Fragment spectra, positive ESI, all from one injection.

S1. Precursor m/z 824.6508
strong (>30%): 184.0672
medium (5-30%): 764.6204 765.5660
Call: Composition C48H91NO7P+; not identified further. Some main peaks are unassigned, so the spectrum may be mixed. Elutes at 22.4 min.

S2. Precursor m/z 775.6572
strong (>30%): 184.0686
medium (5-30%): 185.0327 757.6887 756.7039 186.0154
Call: Composition C44H90N2O6P+; not identified further. The selected precursor is its M+2 isotope peak. Elutes at 22.5 min.

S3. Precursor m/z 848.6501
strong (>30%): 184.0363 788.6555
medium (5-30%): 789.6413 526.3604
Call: Likely formula C50H90NO7P ([M+H]+, ion C50H91NO7P+). This scan alone may not settle the call. Estimated probability 0.75. Elutes at 22.5 min.
Peak formulas, by exact mass: 184.0363 C4H11NO5P+; 789.6413 C48H88NO5P+•

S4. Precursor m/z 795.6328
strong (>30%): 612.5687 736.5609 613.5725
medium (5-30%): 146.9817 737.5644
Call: Likely formula C44H89N2O6P ([M+Na]+, ion C44H89N2NaO6P+). Class: Sphingolipids. Estimated probability 0.78. Elutes at 22.5 min.
Peak formulas, by exact mass: 146.9817 C2H5NaO4P+; 736.5609 C41H80NNaO6P+ (loss of C3H9N)

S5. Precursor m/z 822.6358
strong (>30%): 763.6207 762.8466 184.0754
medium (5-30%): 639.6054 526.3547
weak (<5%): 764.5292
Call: Likely formula C48H88NO7P ([M+H]+, ion C48H89NO7P+). Estimated probability 0.81. Elutes at 22.6 min.
Peak formulas, by exact mass: 184.0754 C12H10NO+; 639.6054 C44H79O2+; 763.6207 C46H86NO5P+•

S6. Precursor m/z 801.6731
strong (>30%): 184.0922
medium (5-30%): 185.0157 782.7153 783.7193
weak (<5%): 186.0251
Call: Best ion formula, uncertain: C46H92N2O6P+. The selected precursor is its M+2 isotope peak. Elutes at 22.6 min.

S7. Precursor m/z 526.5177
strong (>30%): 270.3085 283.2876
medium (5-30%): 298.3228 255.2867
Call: Best ion formula, uncertain: C33H68NO3+. Elutes at 22.7 min.

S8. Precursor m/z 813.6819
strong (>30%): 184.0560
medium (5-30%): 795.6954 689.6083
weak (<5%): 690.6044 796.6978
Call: Best ion formula, uncertain: C47H94N2O6P+. This scan alone may not settle the call. Some main peaks are unassigned, so the spectrum may be mixed. Elutes at 22.8 min.

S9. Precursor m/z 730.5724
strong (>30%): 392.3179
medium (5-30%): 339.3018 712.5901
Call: Composition C41H81NO7P+; not identified further. This scan alone may not settle the call. Elutes at 22.8 min.

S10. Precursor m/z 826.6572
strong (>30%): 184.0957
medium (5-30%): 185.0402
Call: Probably PC O-40:4, C48H90NO7P, as [M+H]+. The selected precursor is its M+2 isotope peak. Estimated probability 0.73. Elutes at 22.8 min.

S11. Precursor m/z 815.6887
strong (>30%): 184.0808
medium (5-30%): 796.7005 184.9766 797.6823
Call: Best ion formula, uncertain: C47H94N2O6P+. The selected precursor is its M+2 isotope peak. Elutes at 22.9 min.

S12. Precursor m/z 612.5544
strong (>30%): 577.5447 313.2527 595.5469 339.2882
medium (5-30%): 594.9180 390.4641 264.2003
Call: Best ion formula, uncertain: C37H74NO5+. Class: Glycerolipids. This scan alone may not settle the call. Estimated probability 0.89. Elutes at 23.1 min.
Peak formulas, by exact mass: 313.2527 C22H33O+; 339.2882 C21H39O3+

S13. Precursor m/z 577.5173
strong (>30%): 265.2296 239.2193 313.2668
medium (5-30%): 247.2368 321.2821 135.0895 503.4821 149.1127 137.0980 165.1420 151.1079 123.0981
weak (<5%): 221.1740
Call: Best ion formula, uncertain: C37H69O4+. Some main peaks are unassigned, so the spectrum may be mixed. Elutes at 23.1 min.

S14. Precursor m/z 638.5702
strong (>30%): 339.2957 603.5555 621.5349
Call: Composition C39H76NO5+; not identified further. This scan alone may not settle the call. Elutes at 23.2 min.

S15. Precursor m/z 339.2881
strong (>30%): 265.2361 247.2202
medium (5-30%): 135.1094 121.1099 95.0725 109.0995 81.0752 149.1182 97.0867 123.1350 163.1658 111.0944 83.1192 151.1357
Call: Composition C21H39O3+; not identified further. This scan alone may not settle the call. Some main peaks are unassigned, so the spectrum may be mixed. Elutes at 23.2 min.

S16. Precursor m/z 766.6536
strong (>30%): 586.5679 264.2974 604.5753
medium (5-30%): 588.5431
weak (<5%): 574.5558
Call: Composition C46H88NO7+; not identified further. This scan alone may not settle the call. Elutes at 23.4 min.

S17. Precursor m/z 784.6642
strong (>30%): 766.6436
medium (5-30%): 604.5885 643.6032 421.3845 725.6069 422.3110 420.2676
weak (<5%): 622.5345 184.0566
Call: Best ion formula, uncertain: C46H90NO8+. Elutes at 23.4 min.

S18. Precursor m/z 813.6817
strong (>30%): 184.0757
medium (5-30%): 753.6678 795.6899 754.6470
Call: Probably SM 42:2;O2, C47H93N2O6P, as [M+H]+. Estimated probability 0.86. Elutes at 23.4 min.
Peak formulas, by exact mass: 184.0757 C12H10NO+; 754.6470 C45H89NO5P+ (loss of C2H5NO)

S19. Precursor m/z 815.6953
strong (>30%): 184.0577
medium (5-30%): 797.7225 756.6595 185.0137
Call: Best ion formula, uncertain: C47H96N2O6P+. Some main peaks are unassigned, so the spectrum may be mixed. Elutes at 23.4 min.

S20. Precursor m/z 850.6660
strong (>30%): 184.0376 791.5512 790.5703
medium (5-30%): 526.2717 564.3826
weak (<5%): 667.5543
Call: A weak lead: PC 42:3, C50H94NO8P, [M+H-H2O]+. Some main peaks are unassigned, so the spectrum may be mixed. Elutes at 23.6 min.

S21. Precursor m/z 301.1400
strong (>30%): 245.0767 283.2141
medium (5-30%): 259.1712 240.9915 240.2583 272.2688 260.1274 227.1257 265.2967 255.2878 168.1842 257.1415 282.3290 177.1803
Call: Best ion formula, uncertain: C16H22NaO4+. This scan alone may not settle the call. Elutes at 23.6 min.

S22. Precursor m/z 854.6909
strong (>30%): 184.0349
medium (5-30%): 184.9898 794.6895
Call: Best ion formula, uncertain: C50H95NO7P+. The selected precursor is its M+2 isotope peak. Elutes at 23.7 min.

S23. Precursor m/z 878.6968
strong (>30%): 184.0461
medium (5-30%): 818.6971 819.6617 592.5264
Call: Best ion formula, uncertain: C52H97NO7P+. This scan alone may not settle the call. Elutes at 23.8 min.

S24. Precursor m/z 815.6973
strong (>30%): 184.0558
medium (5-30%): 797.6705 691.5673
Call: Best ion formula, uncertain: C47H96N2O6P+. Some main peaks are unassigned, so the spectrum may be mixed. Elutes at 23.8 min.

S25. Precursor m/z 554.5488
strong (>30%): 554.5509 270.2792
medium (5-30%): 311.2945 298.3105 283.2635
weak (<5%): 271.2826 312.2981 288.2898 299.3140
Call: Best ion formula, uncertain: C35H72NO3+. This scan alone may not settle the call. Estimated probability 0.76. Elutes at 23.8 min.
Peak formulas, by exact mass: 270.2792 C17H36NO+; 283.2635 C18H35O2+; 288.2898 C17H38NO2+; 298.3105 C19H40NO+; 311.2945 C20H39O2+; 554.5509 C35H72NO3+ (precursor)

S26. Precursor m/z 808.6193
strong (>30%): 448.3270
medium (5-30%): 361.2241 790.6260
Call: Composition C47H87NO7P+; not identified further. This scan alone may not settle the call. Elutes at 23.9 min.

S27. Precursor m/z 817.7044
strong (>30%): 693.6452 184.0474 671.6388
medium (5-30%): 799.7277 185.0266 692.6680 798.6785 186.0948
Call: Composition C47H96N2O6P+; not identified further. The selected precursor is its M+2 isotope peak. Elutes at 23.9 min.

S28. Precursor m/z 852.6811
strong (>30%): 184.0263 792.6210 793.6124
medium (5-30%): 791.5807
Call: Best ion formula, uncertain: C50H95NO7P+. This scan alone may not settle the call. Elutes at 23.9 min.

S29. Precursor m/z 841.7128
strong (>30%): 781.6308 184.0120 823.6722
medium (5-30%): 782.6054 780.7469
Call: Best ion formula, uncertain: C49H98N2O6P+. This scan alone may not settle the call. Elutes at 24.0 min.

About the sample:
Source: Homo sapiens
Method: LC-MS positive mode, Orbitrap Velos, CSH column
Material: plasma
Extract: modified Folch chloroform/methanol
Title: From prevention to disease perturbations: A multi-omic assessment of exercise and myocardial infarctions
